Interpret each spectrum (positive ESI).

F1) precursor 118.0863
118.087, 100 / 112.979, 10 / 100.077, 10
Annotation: The ion is C5H12NO2+. RT 4.0 min.

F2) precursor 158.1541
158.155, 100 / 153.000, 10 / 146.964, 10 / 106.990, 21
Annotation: Ion formula probably C9H20NO+. RT 4.4 min.

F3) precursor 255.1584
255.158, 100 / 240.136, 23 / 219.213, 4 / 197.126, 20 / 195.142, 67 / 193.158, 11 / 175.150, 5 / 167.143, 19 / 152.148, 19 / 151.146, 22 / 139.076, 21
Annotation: Ion formula probably C14H23O4+. This scan alone may not settle the call. RT 4.5 min.

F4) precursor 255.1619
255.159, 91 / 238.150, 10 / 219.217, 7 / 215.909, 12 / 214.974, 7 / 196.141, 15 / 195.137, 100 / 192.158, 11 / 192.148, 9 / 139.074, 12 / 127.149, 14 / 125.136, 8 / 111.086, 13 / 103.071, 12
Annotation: Ion formula probably C14H23O4+. This scan alone may not settle the call. (p = 0.74). RT 4.5 min.
Annotated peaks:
  255.159 precursor
  195.137 C12H19O2+ (C2H4O2 lost)
  139.074 C8H11O2+
  127.149 C9H19+

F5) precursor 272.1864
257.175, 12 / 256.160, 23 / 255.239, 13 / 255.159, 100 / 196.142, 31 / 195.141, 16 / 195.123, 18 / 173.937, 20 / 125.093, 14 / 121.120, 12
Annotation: Ion formula probably C14H26NO4+. This ion alone may not settle the call. RT 4.5 min.

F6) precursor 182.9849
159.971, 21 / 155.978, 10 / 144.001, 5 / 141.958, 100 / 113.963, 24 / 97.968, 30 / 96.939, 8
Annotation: Likely inorganic or metal-containing ion. (p = 0.80). RT 4.6 min.

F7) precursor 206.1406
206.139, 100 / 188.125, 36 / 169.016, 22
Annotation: The ion is C9H20NO4+. This scan alone may not settle the call. RT 4.7 min.

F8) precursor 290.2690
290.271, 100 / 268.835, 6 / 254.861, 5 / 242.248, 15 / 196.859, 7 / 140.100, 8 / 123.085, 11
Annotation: Ion formula probably C16H36NO3+. RT 4.8 min.

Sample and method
Instrument: maXis
Run type: blank
Data set: skin swabs
